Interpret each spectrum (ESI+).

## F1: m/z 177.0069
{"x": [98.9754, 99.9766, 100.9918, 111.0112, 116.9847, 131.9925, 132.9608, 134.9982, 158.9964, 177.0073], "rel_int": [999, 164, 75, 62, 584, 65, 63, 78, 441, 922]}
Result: Reads as inorganic or metal-containing ion. Confidence 0.80. Elutes at 2.6 min.

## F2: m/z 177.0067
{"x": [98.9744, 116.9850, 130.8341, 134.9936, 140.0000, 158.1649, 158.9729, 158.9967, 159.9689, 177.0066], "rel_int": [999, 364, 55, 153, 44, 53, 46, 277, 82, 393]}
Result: Reads as inorganic or metal-containing ion. Confidence 0.80. Elutes at 2.6 min.

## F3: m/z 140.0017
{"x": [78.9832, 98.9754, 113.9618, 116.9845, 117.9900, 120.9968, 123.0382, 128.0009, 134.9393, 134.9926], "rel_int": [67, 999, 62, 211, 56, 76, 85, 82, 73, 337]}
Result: Reads as inorganic or metal-containing ion. Confidence 0.80. Elutes at 2.6 min.

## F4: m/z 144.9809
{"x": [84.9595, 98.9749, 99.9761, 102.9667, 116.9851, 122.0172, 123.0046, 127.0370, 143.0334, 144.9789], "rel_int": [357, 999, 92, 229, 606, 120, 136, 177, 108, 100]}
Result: Reads as inorganic or metal-containing ion. Confidence 0.80. Elutes at 2.6 min.

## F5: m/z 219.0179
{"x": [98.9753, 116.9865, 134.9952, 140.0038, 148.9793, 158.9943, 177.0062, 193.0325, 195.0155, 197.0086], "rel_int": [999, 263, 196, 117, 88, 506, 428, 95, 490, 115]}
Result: Reads as metal adduct ion. Confidence 0.79. Elutes at 2.7 min.

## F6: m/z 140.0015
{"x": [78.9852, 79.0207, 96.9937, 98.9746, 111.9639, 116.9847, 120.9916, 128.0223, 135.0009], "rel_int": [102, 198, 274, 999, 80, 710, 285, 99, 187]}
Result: Reads as inorganic or metal-containing ion. Confidence 0.80. Elutes at 2.7 min.

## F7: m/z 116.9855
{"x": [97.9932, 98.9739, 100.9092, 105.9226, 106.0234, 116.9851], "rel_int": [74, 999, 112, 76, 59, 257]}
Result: Losses from the precursor: H2O to 98.9739. Tentative formulas, best first: C3H2ClN2O+ 0.32. Elutes at 2.7 min.

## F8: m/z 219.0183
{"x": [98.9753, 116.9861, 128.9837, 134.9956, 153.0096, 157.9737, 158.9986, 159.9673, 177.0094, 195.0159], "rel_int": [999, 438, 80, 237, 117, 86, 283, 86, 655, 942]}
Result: Reads as metal adduct ion. Confidence 0.79. Elutes at 2.7 min.

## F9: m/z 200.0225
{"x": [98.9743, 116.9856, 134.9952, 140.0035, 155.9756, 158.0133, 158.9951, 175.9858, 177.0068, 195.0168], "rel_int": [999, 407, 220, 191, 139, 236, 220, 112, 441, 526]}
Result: Likely calcium adduct ion: CaC6H10NO4+. Confidence 0.97. Elutes at 2.7 min.

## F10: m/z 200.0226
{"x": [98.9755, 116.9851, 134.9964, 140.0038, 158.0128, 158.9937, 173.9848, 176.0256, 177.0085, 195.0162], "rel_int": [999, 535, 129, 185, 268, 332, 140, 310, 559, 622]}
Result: Likely calcium adduct ion: CaC6H10NO4+. Confidence 0.97. Elutes at 2.7 min.

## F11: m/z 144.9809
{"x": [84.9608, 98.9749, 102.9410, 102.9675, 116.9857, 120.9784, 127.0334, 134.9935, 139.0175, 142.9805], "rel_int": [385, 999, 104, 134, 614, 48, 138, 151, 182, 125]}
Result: Reads as inorganic or metal-containing ion. Confidence 0.80. Elutes at 2.7 min.

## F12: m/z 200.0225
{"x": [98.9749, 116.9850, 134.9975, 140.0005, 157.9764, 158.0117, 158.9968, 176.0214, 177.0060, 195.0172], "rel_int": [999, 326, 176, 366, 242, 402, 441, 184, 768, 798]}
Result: Likely calcium adduct ion: CaC6H10NO4+. Confidence 0.97. Elutes at 2.7 min.

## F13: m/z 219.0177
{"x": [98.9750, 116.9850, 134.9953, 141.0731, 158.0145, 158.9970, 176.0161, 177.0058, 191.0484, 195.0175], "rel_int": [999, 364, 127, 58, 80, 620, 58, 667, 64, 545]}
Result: Reads as metal adduct ion. Confidence 0.79. Elutes at 2.8 min.

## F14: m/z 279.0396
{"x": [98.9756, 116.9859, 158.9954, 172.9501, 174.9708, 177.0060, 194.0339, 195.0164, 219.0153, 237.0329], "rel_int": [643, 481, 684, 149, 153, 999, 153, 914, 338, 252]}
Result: Losses from the precursor: C6H10O5 to 116.9859, C6H12O6 to 98.9756. Elutes at 2.8 min.

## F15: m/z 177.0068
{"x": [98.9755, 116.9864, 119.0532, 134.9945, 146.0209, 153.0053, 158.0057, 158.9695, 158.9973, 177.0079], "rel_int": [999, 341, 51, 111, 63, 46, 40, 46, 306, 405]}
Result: Reads as inorganic or metal-containing ion. Confidence 0.80. Elutes at 2.8 min.

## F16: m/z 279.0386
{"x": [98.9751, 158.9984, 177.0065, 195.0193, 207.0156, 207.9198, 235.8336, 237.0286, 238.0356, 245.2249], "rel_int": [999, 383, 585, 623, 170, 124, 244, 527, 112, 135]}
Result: Losses from the precursor: C2H2O to 237.0286, C6H12O6 to 98.9751. Elutes at 2.8 min.

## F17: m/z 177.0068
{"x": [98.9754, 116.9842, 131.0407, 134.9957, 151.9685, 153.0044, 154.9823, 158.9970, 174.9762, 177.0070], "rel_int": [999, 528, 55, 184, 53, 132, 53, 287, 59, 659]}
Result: Reads as inorganic or metal-containing ion. Confidence 0.80. Elutes at 2.8 min.

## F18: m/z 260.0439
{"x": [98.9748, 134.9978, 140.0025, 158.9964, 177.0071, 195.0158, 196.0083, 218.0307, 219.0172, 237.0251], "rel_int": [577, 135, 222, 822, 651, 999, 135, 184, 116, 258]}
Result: Likely calcium adduct ion: CaC8H14NO6+. Confidence 0.95. Elutes at 2.8 min.

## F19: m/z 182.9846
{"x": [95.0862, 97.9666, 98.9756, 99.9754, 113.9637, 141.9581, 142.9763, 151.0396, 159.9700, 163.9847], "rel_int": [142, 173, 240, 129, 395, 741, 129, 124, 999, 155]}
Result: Reads as inorganic or metal-containing ion. A better scan would help confirm this. Confidence 0.78. Elutes at 2.8 min.

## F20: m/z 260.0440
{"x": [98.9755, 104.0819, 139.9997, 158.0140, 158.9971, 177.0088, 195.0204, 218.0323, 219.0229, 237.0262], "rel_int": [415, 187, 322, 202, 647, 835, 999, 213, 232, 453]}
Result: Likely calcium adduct ion: CaC8H14NO6+. Confidence 0.95. Elutes at 2.9 min.

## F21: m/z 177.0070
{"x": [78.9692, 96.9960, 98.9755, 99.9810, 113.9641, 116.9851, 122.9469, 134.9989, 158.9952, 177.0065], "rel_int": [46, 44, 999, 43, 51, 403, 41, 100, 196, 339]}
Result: Reads as inorganic or metal-containing ion. Confidence 0.80. Elutes at 2.9 min.

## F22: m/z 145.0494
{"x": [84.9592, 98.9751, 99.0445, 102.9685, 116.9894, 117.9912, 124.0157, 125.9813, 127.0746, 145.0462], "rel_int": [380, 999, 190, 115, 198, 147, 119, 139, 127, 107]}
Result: Ion formula probably C6H9O4+. Much of the strong signal is not assigned to this ion. Elutes at 2.9 min.

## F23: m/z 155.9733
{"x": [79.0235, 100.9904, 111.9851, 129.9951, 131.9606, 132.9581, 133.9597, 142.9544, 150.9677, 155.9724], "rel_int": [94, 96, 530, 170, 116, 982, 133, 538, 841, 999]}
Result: Reads as inorganic or metal-containing ion. Confidence 0.80. Elutes at 2.9 min.

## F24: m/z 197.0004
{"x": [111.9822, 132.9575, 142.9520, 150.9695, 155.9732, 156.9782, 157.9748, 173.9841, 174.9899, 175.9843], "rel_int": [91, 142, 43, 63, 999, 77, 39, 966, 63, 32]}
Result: Reads as inorganic or metal-containing ion. Confidence 0.80. Elutes at 2.9 min.

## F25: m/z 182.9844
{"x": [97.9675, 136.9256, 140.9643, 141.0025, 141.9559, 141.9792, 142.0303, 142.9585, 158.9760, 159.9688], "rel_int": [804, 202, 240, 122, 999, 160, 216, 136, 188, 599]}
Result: Reads as inorganic or metal-containing ion. A better scan would help confirm this. Confidence 0.77. Elutes at 2.9 min.

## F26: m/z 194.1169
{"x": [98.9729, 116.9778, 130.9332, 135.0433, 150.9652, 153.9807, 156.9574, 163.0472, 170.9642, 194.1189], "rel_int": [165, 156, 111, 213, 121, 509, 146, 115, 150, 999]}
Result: Ion formula probably C11H16NO2+. Much of the strong signal is not assigned to this ion. Elutes at 3.0 min.

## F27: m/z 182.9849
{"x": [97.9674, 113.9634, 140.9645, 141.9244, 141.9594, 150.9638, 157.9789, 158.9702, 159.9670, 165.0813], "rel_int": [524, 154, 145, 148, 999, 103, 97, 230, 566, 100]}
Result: Reads as inorganic or metal-containing ion. A better scan would help confirm this. Confidence 0.75. Elutes at 3.0 min.

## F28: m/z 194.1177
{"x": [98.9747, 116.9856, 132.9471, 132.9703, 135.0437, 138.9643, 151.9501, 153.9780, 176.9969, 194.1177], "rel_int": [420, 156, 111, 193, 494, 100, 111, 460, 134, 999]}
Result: Ion formula probably C11H16NO2+. Elutes at 3.0 min.

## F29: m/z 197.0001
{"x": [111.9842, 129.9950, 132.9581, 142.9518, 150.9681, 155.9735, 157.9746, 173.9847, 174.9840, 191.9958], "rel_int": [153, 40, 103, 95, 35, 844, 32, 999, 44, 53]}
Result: Reads as inorganic or metal-containing ion. Confidence 0.80. Elutes at 3.0 min.

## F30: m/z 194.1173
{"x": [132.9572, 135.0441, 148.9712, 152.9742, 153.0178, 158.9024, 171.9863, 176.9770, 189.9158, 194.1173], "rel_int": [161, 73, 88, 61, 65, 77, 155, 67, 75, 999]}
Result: Ion formula probably C11H16NO2+. Elutes at 3.0 min.

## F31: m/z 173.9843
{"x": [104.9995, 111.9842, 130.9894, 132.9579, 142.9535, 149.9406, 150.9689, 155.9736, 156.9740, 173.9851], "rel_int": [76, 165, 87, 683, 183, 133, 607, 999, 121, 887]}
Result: Reads as inorganic or metal-containing ion. Confidence 0.80. Elutes at 3.0 min.

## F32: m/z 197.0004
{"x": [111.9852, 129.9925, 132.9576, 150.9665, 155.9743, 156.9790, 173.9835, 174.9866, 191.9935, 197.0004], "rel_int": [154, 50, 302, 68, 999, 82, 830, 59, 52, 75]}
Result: Reads as inorganic or metal-containing ion. Confidence 0.80. Elutes at 3.0 min.

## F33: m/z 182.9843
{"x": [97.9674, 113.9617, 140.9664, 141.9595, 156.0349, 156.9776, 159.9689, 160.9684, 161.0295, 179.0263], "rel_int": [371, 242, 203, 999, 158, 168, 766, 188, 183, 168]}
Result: Reads as inorganic or metal-containing ion. Confidence 0.80. Elutes at 3.0 min.

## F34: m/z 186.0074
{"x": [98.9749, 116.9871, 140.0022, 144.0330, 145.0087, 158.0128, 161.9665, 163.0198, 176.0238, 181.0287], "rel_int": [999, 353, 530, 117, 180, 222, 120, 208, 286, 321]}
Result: Likely calcium adduct ion: CaC6H7N2ONa+. Confidence 0.80. Elutes at 3.0 min.

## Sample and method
Acquired on: maXis
This injection: run type: blank
Data set: CalTech murine model autism study
